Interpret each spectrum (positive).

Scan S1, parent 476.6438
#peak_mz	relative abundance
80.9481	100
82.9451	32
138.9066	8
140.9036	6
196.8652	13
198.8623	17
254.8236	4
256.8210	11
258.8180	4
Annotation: Reads as inorganic or metal-containing ion. Elutes at 0.7 min.

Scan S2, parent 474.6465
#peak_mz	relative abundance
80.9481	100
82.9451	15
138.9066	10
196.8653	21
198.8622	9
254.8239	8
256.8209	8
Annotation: Reads as inorganic or metal-containing ion. Elutes at 0.7 min.

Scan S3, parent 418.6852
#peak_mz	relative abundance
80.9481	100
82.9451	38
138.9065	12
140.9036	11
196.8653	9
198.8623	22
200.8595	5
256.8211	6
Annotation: Reads as inorganic or metal-containing ion. Elutes at 0.8 min.

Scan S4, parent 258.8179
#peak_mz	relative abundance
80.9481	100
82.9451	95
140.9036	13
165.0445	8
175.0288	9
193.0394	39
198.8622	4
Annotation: Reads as inorganic or metal-containing ion. Elutes at 0.8 min.

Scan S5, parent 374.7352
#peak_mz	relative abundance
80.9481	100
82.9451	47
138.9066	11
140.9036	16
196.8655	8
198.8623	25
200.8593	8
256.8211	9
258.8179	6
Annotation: Reads as inorganic or metal-containing ion. Elutes at 0.8 min.

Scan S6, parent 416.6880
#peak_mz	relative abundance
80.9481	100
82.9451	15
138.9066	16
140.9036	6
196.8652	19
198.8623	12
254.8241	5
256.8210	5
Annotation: Reads as inorganic or metal-containing ion. Elutes at 0.8 min.

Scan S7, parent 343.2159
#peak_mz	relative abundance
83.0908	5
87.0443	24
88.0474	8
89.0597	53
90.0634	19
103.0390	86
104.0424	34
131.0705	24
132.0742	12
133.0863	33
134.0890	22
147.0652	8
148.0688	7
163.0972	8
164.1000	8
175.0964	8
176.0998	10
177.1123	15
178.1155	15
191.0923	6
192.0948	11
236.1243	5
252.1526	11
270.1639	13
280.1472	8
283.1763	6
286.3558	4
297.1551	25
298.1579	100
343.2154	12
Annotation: Ion formula probably C14H32NO8+. What was isolated is the M+1 isotope of that ion. Elutes at 3.0 min.

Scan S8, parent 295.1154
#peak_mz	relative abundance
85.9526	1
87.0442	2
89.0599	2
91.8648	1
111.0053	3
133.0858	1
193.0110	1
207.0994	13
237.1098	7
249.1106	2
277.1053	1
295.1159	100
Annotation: C13H20NaO6+; most likely C13H20O6 as [M+Na]+. No structure assigned. Elutes at 3.9 min.
Fragment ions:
- 87.0442 = C4H7O2+
- 89.0599 = C4H9O2+
- 111.0053 = C3H4NaO3+
- 133.0858 = C6H13O3+
- 193.0110 = C7H6NaO5+
- 207.0994 = C10H16NaO3+
- 237.1098 = C11H18NaO4+
- 249.1106 = C12H18NaO4+
- 277.1053 = C13H18NaO5+
- 295.1159 = C13H20NaO6+ (precursor)

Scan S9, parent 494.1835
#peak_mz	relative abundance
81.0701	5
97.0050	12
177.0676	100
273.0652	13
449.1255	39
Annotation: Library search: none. No confident formula. Mass differences fit C2H7N to 449.1255. Fragments with one fitting formula: 81.0701 C6H9+. Elutes at 4.2 min.

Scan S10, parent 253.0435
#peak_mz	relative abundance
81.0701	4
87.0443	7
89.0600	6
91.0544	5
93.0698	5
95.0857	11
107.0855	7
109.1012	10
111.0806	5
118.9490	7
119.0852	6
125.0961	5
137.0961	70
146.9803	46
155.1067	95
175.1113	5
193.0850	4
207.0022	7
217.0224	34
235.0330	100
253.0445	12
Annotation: C9H18BrO3+; most likely C9H17BrO3 as [M+H]+. No structure assigned. Elutes at 4.2 min.
Fragment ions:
- 81.0701 = C6H9+
- 87.0443 = C4H7O2+
- 89.0600 = C4H9O2+
- 91.0544 = C7H7+
- 93.0698 = C7H9+
- 95.0857 = C7H11+
- 107.0855 = C8H11+
- 109.1012 = C8H13+
- 111.0806 = C7H11O+
- 118.9490 = C3H4Br+
- 119.0852 = C9H11+
- 125.0961 = C8H13O+
- 137.0961 = C9H13O+
- 146.9803 = C5H8Br+
- 155.1067 = C9H15O2+
- 207.0022 = C7H12BrO2+
- 217.0224 = C9H14BrO+
- 235.0330 = C9H16BrO2+
- 253.0445 = C9H18BrO3+ (precursor)
Candidates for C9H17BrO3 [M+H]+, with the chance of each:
- 2-bromo-7,8-dihydroxy-2-methyloctan-3-one, CC(C)(Br)C(=O)CCCC(O)CO (14%)
- other (86%)

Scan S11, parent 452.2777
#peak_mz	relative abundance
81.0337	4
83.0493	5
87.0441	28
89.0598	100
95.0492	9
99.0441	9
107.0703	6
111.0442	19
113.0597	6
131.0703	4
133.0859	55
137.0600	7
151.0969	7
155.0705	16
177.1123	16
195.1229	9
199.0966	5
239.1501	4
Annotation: Ion formula probably C21H43NO7P+. This spectrum alone may not be enough to confirm it. Elutes at 4.7 min.
Fragment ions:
- 81.0337 = C5H5O+
- 83.0493 = C5H7O+
- 87.0441 = C4H7O2+
- 89.0598 = C4H9O2+
- 95.0492 = C6H7O+
- 99.0441 = C5H7O2+
- 107.0703 = C4H11O3+
- 111.0442 = C6H7O2+
- 113.0597 = C6H9O2+
- 131.0703 = C6H11O3+
- 133.0859 = C6H13O3+
- 137.0600 = C8H9O2+
- 151.0969 = C6H15O4+
- 155.0705 = C8H11O3+
- 177.1123 = C8H17O4+
- 199.0966 = C10H15O4+

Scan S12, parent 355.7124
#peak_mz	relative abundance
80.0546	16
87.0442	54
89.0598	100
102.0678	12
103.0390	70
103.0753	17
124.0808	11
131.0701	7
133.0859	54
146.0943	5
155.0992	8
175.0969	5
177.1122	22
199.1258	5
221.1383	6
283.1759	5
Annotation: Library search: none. No confident formula. Fragments with one fitting formula: 133.0859 C6H13O3+, 131.0701 C6H11O3+, 103.0753 C5H11O2+, 103.0390 C4H7O3+, 89.0598 C4H9O2+, 87.0442 C4H7O2+. Elutes at 4.9 min.

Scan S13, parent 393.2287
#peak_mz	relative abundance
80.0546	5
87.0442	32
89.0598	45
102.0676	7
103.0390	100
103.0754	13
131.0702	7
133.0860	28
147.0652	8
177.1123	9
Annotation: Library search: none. No confident formula. Fragments with one fitting formula: 147.0652 C6H11O4+, 133.0860 C6H13O3+, 131.0702 C6H11O3+, 103.0754 C5H11O2+, 103.0390 C4H7O3+, 89.0598 C4H9O2+, 87.0442 C4H7O2+. Elutes at 5.1 min.

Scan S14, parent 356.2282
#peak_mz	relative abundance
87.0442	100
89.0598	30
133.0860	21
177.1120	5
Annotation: Ion formula probably C15H34NO8+. Elutes at 5.5 min.
Fragment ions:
- 87.0442 = C4H7O2+
- 89.0598 = C4H9O2+
- 133.0860 = C6H13O3+
- 177.1120 = C8H17O4+

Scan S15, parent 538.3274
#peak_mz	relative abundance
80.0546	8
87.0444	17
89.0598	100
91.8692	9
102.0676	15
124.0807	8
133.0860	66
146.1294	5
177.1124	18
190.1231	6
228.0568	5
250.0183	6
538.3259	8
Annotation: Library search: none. Formula candidates: C27H50NNaO6P+ (score 0.09, explains 77%). Fragments with one fitting formula: 133.0860 C6H13O3+, 89.0598 C4H9O2+, 87.0444 C4H7O2+. Elutes at 5.7 min.

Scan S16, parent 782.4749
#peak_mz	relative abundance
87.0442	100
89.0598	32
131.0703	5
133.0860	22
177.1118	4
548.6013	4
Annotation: Ion formula probably C34H72NO18+. Elutes at 5.7 min.
Fragment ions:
- 87.0442 = C4H7O2+
- 89.0598 = C4H9O2+
- 131.0703 = C6H11O3+
- 133.0860 = C6H13O3+
- 177.1118 = C8H17O4+
Candidates, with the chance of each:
- CC(=O)OCCOCCOCCOCCOCCOCCOCCOCCOCCOCCOCCOCCOCCOCCOCCOCCO as [M+NH4]+ (46%)
- NOCCOCCOCCOCCOCCOCCOCCOCCOCCOCCOCCOCCOCCOCCOCCOCCOCCO as [M+H]+ (4%)
- other (50%)

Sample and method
Instrument: Q Exactive
Study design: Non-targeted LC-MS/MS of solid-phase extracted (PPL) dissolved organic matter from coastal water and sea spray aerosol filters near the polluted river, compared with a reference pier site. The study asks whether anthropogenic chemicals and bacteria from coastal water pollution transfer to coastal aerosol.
Sample: run type: blank
Project: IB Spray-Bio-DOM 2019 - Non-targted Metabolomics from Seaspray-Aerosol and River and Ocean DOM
